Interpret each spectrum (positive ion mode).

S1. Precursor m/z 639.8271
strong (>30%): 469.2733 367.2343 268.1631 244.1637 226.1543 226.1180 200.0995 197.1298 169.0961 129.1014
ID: No formula scored well. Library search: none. tR 216 s.

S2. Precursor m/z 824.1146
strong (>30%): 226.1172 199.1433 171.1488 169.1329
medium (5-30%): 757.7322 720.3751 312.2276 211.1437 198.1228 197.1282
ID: No formula scored well. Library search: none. tR 217 s.

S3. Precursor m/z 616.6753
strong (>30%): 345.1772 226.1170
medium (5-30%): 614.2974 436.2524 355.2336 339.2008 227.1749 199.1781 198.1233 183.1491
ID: No formula scored well. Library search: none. tR 219 s.

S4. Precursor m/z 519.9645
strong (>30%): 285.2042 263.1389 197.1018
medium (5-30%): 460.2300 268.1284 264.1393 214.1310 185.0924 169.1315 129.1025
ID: By mass alone: 129.1025 C6H13N2O+. No formula scored well. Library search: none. tR 220 s.

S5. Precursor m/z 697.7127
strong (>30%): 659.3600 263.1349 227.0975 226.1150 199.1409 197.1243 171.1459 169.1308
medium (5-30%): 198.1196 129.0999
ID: No formula scored well. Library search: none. tR 225 s.

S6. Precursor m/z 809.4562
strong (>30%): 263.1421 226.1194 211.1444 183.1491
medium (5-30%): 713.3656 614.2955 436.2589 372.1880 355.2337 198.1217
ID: No formula scored well. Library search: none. tR 229 s.

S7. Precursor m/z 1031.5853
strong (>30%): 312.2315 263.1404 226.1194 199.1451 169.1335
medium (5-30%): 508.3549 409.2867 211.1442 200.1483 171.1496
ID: By mass alone: 171.1496 C9H19N2O+, 169.1335 C9H17N2O+. No formula scored well. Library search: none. tR 232 s.

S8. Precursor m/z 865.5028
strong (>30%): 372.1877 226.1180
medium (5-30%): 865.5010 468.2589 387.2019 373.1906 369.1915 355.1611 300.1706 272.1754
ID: No formula scored well. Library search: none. tR 234 s.

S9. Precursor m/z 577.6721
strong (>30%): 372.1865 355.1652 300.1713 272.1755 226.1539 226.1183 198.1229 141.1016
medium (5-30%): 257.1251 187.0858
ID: No formula scored well. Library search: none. tR 234 s.

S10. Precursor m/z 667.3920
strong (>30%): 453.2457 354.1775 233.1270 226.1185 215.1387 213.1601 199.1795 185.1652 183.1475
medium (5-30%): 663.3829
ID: No formula scored well. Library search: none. tR 235 s.

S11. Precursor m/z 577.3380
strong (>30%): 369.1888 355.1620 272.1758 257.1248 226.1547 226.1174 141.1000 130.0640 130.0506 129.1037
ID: By mass alone: 130.0506 C5H8NO3+. No formula scored well. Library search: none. tR 237 s.

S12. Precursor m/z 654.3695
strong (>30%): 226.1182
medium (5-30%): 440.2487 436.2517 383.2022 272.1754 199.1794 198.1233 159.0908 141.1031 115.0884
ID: By mass alone: 159.0908 C10H11N2+. Commonly read as 159.0908 (tryptophan immonium), though other structures fit. No formula scored well. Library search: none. tR 238 s.

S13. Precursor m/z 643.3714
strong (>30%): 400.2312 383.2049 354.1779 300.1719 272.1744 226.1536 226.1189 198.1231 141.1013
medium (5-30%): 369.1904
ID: No formula scored well. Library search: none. tR 240 s.

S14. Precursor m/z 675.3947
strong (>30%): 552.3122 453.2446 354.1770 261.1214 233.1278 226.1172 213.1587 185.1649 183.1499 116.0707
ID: By mass alone: 116.0707 C5H10NO2+. No formula scored well. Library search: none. tR 242 s.

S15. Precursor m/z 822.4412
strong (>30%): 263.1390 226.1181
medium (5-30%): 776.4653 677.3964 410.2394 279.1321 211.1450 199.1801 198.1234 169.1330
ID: No formula scored well. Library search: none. tR 248 s.

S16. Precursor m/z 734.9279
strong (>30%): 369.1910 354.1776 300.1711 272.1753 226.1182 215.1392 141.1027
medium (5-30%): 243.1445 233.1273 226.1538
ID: By mass alone: 141.1027 C7H13N2O+. No formula scored well. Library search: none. tR 248 s.

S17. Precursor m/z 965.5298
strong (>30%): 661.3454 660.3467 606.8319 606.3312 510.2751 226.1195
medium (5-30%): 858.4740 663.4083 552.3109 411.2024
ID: No formula scored well. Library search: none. tR 251 s.

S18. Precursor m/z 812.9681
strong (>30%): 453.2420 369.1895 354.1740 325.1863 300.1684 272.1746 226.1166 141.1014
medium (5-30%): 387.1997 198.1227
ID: No formula scored well. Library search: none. tR 252 s.

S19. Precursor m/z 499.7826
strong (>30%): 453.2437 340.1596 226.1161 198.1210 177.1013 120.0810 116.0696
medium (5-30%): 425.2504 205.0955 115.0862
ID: By mass alone: 120.0810 C8H10N+, 116.0696 C5H10NO2+, 115.0862 C5H11N2O+. Commonly read as 120.0810 (phenylalanine immonium), though other structures fit. No formula scored well. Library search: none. tR 253 s.

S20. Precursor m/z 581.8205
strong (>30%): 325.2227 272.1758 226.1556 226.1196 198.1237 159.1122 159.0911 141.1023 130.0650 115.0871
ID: By mass alone: 159.0911 C10H11N2+, 141.1023 C7H13N2O+, 130.0650 C9H8N+, 115.0871 C5H11N2O+. Commonly read as 159.0911 (tryptophan immonium), 130.0650 (indole methylene), though other structures fit. No formula scored well. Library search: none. tR 257 s.

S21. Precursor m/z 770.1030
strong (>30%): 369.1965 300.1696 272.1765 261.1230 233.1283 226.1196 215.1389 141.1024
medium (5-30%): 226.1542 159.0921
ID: By mass alone: 141.1024 C7H13N2O+. No formula scored well. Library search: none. tR 257 s.

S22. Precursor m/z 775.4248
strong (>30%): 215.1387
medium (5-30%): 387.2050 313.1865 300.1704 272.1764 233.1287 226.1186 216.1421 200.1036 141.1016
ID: No formula scored well. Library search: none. tR 257 s.

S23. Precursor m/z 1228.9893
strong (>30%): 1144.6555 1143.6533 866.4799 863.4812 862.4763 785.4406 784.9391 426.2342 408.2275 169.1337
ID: By mass alone: 169.1337 C9H17N2O+. No formula scored well. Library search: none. tR 264 s.

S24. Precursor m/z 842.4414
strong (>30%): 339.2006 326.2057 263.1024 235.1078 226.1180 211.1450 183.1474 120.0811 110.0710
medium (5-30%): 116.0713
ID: By mass alone: 120.0811 C8H10N+, 116.0713 C5H10NO2+, 110.0710 C5H8N3+. Commonly read as 120.0811 (phenylalanine immonium), 110.0710 (histidine immonium), though other structures fit. No formula scored well. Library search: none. tR 265 s.

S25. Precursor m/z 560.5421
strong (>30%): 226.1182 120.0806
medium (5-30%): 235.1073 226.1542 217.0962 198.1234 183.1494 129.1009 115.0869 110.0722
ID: By mass alone: 120.0806 C8H10N+, 115.0869 C5H11N2O+. Commonly read as 120.0806 (phenylalanine immonium), though other structures fit. No formula scored well. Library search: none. tR 268 s.

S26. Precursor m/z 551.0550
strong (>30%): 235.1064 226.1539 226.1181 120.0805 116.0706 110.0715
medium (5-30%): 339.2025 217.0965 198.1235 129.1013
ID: By mass alone: 120.0805 C8H10N+, 116.0706 C5H10NO2+. Commonly read as 120.0805 (phenylalanine immonium), though other structures fit. No formula scored well. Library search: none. tR 268 s.

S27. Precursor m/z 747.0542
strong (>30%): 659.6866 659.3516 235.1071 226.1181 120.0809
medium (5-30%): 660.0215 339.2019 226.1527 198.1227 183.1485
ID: By mass alone: 120.0809 C8H10N+. Commonly read as 120.0809 (phenylalanine immonium), though other structures fit. No formula scored well. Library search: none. tR 269 s.

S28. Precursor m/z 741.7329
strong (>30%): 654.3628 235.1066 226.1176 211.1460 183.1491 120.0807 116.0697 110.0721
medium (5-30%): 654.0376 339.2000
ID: By mass alone: 120.0807 C8H10N+, 116.0697 C5H10NO2+. Commonly read as 120.0807 (phenylalanine immonium), though other structures fit. No formula scored well. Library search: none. tR 269 s.

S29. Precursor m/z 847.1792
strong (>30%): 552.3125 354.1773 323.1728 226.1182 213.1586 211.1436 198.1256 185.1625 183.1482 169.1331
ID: No formula scored well. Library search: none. tR 270 s.

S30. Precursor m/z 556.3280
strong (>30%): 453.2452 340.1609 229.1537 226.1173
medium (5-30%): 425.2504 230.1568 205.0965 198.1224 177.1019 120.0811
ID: By mass alone: 120.0811 C8H10N+. Commonly read as 120.0811 (phenylalanine immonium), though other structures fit. No formula scored well. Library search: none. tR 272 s.

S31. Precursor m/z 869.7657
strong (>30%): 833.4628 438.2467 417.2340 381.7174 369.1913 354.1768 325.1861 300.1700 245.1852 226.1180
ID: No formula scored well. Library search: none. tR 272 s.

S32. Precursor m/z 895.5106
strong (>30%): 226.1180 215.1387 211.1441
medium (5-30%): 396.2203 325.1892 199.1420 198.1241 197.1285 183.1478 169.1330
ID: No formula scored well. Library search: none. tR 280 s.

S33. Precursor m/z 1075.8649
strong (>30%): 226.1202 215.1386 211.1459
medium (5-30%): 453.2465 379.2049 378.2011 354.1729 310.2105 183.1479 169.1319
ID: No formula scored well. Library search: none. tR 281 s.

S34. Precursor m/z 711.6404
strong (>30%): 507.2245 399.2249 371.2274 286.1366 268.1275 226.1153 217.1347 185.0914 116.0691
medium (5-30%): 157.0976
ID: No formula scored well. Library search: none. tR 290 s.

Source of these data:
Organism: Homo sapiens
Mass spectrometer: maXis
Material: breast milk
Extract: methanol-water (4:1)
Method: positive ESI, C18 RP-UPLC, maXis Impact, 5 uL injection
Clinical group: healthy
Keywords: breast milk, GNPS, SEED CMI
